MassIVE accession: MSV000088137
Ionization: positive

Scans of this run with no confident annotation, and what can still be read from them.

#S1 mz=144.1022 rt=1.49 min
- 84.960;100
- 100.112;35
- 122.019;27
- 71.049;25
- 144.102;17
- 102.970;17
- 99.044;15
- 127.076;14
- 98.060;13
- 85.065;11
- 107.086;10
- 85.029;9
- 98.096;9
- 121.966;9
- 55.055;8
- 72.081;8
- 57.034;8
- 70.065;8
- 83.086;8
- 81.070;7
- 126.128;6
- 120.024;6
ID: Ion formula probably C7H14NO2+. Much of the strong signal is not assigned to this ion.

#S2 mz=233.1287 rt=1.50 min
- 102.055;100 "C4H8NO2+ (*C(C(=O)O)N(C)C)"
- 188.071;76 "C11H10NO2+ loss of C2H7N"
- 146.060;26 "C9H8NO+ loss of C4H9NO"
- 158.118;15
- 181.086;13
- 113.964;13
- 155.070;9
- 199.097;9
- 74.060;6 "C3H8NO+"
- 189.075;6
- 169.086;6
- 233.129;6 "C13H17N2O2+ precursor"
- 153.092;6 "C9H13O2+ loss of C4H4N2"
- 95.049;5 "C6H7O+"
- 103.059;5
- 111.081;5 "C7H11O+"
- 144.081;5 "C10H10N+ loss of C3H7NO2"
- 197.082;4
- 61.040;4
- 131.975;4
- 179.107;4
- 139.076;4
ID: Likely 2-(dimethylamino)-3-(1H-indol-3-yl)propanoic acid, CN(C)C(Cc1c[nH]c2ccccc12)C(=O)O (C13H16N2O2, [M+H]+). Class: Indoles and derivatives. Confidence 0.73.
Ranked candidates for C13H16N2O2 [M+H]+: 2-(dimethylamino)-3-(1H-indol-3-yl)propanoic acid, CN(C)C(Cc1c[nH]c2ccccc12)C(=O)O 73%; not listed 27%

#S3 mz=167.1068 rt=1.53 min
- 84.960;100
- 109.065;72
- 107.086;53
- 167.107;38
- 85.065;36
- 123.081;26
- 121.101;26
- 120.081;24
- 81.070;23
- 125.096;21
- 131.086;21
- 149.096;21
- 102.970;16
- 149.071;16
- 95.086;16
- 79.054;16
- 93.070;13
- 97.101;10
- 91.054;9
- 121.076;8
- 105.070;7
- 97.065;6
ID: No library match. No formula scored well. Losses from the precursor: 2 H2O to 131.086, C2H2O to 125.096, CH2O2 to 121.101, C2H4O2 to 107.086. Low-mass fragments fit 149.096 C10H13O+, 125.096 C8H13O+, 123.081 C8H11O+, 121.101 C9H13+, 121.076 C7H9N2+, 120.081 C8H10N+, 109.065 C7H9O+, 107.086 C8H11+, 105.070 C8H9+, 97.101 C7H13+, 97.065 C6H9O+, 95.086 C7H11+, 93.070 C7H9+, 91.054 C7H7+, 85.065 C5H9O+, 81.070 C6H9+, 79.054 C6H7+. Possible markers: 120.081 (phenylalanine immonium).

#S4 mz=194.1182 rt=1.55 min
- 72.081;100 "C4H10N+"
- 149.060;81 "C9H9O2+ loss of C2H7N"
- 194.118;58 "C11H16NO2+ precursor"
- 170.973;49
- 141.971;29
- 89.060;28
- 142.978;24
- 149.096;20 "C10H13O+ loss of CH3NO"
- 135.044;19 "C8H7O2+ loss of C3H9N"
- 138.066;19
- 120.081;17 "C8H10N+ loss of C3H6O2"
- 149.962;15
- 121.101;12 "C9H13+ loss of C2H3NO2"
- 153.055;12
- 135.081;12 "C9H11O+ loss of C2H5NO"
- 107.086;11 "C8H11+ loss of C3H5NO2"
- 172.977;10
- 131.951;10
- 177.103;10
- 95.086;9 "C7H11+ loss of C4H5NO2"
- 93.070;9 "C7H9+"
- 82.933;8
ID: C11H16NO2+; most likely C11H15NO2 as [M+H]+. No structure assigned. Class: Benzene and substituted derivatives. Confidence 0.89.
Ranked candidates for C11H15NO2 [M+H]+: 2-(Dimethylamino)ethyl benzoate, CN(C)CCOC(=O)c1ccccc1 40%; not listed 60%

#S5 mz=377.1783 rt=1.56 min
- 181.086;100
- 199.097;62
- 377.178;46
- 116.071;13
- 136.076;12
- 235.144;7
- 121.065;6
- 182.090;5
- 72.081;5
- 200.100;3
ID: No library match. No formula scored well. Low-mass fragments fit 136.076 C8H10NO+, 121.065 C8H9O+, 116.071 C5H10NO2+.

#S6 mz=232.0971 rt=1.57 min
- 232.097;100 "C13H14NO3+ precursor"
- 102.055;41 "C4H8NO2+"
- 188.071;29 "C11H10NO2+ loss of C2H4O"
- 146.060;11 "C9H8NO+ loss of C4H6O2"
- 169.086;8
- 158.118;6
- 197.082;4
- 99.044;4 "C5H7O2+"
- 137.060;3 "C8H9O2+ loss of C5H5NO"
- 111.081;3 "C7H11O+"
- 95.049;3 "C6H7O+"
- 215.092;3
- 135.081;3 "C9H11O+ loss of C4H3NO2"
- 151.075;3 "C9H11O2+ loss of C4H3NO"
- 95.086;3 "C7H11+"
- 144.081;2 "C10H10N+ loss of C3H4O3"
- 86.096;2
- 179.071;2 "C10H11O3+ loss of C3H3N"
- 153.091;2
- 179.107;2
- 189.074;2
- 181.086;2
ID: The ion is C13H14NO3+. This scan alone may not settle the call. Confidence 0.90.

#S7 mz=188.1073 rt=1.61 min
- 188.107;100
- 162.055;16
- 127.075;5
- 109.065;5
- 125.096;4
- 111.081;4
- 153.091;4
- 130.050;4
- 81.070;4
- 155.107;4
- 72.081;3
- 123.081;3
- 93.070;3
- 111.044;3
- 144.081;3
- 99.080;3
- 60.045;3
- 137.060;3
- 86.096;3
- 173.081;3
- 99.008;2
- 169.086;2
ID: Ion formula probably C12H14NO+. This scan alone may not settle the call.

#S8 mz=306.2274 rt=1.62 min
- 207.138;100 "C13H19O2+ loss of C2H13NO3"
- 225.148;86 "C13H21O3+ loss of C2H11NO2"
- 143.107;43 "C8H15O2+"
- 149.096;34 "C10H13O+"
- 101.060;28 "C5H9O2+"
- 99.044;26 "C5H7O2+"
- 208.142;23
- 161.133;16 "C12H17+"
- 264.873;13
- 119.086;13 "C9H11+"
- 123.081;13 "C8H11O+"
- 243.159;12 "C13H23O4+ loss of C2H9NO"
- 125.096;12 "C8H13O+"
- 226.152;11
- 83.049;10 "C5H7O+"
- 179.143;9 "C12H19O+"
- 150.100;8
- 84.081;7
- 167.107;7 "C10H15O2+"
- 252.722;7
- 190.131;7
- 107.086;6 "C8H11+"
ID: C15H32NO5+; most likely C15H28O5 as [M+NH4]+. No structure assigned. This scan alone may not settle the call. Confidence 0.72.
